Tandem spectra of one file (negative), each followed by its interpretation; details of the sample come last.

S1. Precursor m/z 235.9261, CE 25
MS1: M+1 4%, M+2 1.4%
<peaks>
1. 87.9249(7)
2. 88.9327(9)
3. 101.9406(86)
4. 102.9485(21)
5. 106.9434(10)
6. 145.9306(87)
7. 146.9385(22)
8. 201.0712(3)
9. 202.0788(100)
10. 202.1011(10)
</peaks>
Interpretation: Reads as inorganic or metal-containing ion. Estimated probability 0.80. Retention 14.6 min.

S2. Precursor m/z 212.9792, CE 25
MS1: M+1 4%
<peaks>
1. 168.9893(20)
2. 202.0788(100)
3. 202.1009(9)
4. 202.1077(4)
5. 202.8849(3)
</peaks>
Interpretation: Composition C4F7O2-; not identified further. Much of the strong signal is not assigned to this ion. Retention 14.8 min.

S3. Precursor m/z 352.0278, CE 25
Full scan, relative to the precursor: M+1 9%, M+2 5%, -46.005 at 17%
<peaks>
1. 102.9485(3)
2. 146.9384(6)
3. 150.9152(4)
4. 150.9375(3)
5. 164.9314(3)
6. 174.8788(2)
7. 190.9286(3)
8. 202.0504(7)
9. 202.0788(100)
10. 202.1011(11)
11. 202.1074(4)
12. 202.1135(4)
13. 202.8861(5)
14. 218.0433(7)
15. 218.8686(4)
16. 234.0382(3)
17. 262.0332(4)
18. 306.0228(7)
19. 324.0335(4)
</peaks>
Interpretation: Formula candidates: C18H10NO5S- (46% of fragment height). Retention 14.9 min.

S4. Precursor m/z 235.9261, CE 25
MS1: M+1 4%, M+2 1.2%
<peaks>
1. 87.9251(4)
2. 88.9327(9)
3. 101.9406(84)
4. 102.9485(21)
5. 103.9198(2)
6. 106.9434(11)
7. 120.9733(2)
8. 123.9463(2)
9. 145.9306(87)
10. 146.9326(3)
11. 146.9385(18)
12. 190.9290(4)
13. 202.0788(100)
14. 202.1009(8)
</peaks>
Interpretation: Reads as inorganic or metal-containing ion. Estimated probability 0.80. Retention 14.9 min.

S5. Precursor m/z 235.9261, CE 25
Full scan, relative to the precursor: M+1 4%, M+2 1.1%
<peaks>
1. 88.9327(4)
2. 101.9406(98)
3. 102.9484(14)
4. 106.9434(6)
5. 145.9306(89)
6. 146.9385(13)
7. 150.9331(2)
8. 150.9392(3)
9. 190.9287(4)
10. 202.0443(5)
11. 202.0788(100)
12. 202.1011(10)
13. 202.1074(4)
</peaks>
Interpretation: Reads as inorganic or metal-containing ion. Estimated probability 0.80. Retention 15.1 min.

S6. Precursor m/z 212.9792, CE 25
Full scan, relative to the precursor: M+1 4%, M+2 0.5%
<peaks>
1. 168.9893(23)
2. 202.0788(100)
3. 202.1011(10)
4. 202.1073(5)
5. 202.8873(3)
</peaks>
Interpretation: Composition C4F7O2-; not identified further. Much of the strong signal is not assigned to this ion. Retention 15.1 min.

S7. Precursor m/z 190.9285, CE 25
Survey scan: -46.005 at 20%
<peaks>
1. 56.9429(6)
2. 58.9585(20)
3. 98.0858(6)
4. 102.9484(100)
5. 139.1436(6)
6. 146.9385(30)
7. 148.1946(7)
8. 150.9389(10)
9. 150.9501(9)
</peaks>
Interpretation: Reads as inorganic or metal-containing ion. Estimated probability 0.80. Retention 15.1 min.

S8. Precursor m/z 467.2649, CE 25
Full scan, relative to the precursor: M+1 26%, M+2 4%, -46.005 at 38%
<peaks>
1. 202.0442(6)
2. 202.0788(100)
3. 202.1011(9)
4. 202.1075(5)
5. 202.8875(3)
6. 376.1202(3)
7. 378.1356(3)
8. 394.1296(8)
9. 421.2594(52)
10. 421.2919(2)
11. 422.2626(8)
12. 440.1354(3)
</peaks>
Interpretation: Tentative composition C25H39O8-. Estimated probability 0.61. Retention 15.1 min.
Fragment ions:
421.2594 C24H37O6- (CH2O2 lost)

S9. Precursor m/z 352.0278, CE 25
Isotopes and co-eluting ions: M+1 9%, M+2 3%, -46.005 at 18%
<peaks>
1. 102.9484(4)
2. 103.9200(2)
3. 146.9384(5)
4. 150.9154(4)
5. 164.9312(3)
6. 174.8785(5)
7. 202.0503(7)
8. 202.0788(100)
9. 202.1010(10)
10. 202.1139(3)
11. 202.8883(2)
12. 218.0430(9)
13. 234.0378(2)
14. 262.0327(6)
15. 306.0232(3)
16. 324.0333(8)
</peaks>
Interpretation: Formula candidates: C18H10NO5S- (45% of fragment height). Retention 15.2 min.

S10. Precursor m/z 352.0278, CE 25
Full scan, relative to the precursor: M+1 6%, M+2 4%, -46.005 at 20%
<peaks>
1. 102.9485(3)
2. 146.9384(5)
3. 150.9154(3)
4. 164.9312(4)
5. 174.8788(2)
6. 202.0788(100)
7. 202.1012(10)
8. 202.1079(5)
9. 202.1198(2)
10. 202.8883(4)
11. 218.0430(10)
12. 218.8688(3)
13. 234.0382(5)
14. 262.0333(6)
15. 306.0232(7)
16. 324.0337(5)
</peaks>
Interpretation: Formula candidates: C18H10NO5S- (44% of fragment height). Retention 15.3 min.

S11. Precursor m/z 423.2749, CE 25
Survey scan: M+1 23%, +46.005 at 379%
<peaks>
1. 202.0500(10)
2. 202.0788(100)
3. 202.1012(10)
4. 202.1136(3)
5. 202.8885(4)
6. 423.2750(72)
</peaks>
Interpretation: C24H39O6-; most likely C24H40O6 as [M-H]-. No structure assigned. This ion alone may not settle the call. Estimated probability 0.79. Retention 15.4 min.

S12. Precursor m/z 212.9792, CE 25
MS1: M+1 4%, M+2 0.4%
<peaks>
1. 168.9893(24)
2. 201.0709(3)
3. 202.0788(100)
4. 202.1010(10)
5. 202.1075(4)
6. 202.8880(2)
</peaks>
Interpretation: Composition C4F7O2-; not identified further. Much of the strong signal is not assigned to this ion. Retention 15.5 min.

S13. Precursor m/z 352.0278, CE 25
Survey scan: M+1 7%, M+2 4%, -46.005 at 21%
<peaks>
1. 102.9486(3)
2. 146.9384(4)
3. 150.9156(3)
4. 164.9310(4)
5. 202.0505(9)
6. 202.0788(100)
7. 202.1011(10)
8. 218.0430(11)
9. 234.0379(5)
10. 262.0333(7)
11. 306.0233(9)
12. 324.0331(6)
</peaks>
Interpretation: Formula candidates: C18H10NO5S- (49% of fragment height). Retention 15.5 min.

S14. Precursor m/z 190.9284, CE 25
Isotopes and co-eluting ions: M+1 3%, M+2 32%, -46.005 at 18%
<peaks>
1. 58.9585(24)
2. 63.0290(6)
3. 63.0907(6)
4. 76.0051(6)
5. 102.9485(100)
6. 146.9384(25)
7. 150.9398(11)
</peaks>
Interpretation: Reads as inorganic or metal-containing ion. Estimated probability 0.80. Retention 15.5 min.

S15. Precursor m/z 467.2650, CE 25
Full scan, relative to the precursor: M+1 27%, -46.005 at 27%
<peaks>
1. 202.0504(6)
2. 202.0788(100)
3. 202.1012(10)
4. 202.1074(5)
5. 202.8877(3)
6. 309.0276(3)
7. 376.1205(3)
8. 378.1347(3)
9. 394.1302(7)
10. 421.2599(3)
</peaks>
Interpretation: Tentative composition C25H39O8-. Estimated probability 0.61. Retention 15.5 min.

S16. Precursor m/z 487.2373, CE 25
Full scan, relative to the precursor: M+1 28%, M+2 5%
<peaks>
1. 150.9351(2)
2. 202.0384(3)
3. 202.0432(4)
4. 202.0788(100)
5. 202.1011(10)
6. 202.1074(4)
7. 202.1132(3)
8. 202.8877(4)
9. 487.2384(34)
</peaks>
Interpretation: Formula candidates: C25H35N4O4S- (82% of fragment height). Retention 15.5 min.

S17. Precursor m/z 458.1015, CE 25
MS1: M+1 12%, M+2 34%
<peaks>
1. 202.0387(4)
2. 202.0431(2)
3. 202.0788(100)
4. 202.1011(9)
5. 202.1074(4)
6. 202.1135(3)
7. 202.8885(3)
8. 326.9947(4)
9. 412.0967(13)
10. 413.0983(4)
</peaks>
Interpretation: Losses from the precursor: CH2O2 to 412.0967. Formula candidates: C21H20N3O7S- (70% of fragment height). Retention 15.5 min.

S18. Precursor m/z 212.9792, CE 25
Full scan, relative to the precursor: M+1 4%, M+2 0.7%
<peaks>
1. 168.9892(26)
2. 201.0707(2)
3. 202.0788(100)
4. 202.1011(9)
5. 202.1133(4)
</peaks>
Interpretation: Composition C4F7O2-; not identified further. Much of the strong signal is not assigned to this ion. Retention 15.6 min.

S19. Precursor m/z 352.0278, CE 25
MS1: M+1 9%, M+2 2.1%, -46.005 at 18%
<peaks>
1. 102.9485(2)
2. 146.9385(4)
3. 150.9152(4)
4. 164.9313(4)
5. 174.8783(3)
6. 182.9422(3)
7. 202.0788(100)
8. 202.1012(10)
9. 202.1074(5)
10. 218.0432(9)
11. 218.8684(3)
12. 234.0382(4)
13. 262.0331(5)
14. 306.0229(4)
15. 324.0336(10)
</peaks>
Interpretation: Formula candidates: C18H10NO5S- (45% of fragment height). Retention 15.6 min.

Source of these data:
Species: Homo sapiens
Instrument: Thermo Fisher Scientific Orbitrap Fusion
Preparation in this study: Milk and stool extracted with ice-cold methanol (stool in methanol:water 1:1, bead-beaten), diluted 1:10; reversed-phase Luna C18 LC, Orbitrap Fusion, positive and negative mode, 120,000 resolution.
Run details: extract: methanol; material: infant stool; clinical group: maternal vitamin D deficient (25-D <20 ng/mL); sample source: Infant Stool MS Ionization; vitamin d status: Low
Title: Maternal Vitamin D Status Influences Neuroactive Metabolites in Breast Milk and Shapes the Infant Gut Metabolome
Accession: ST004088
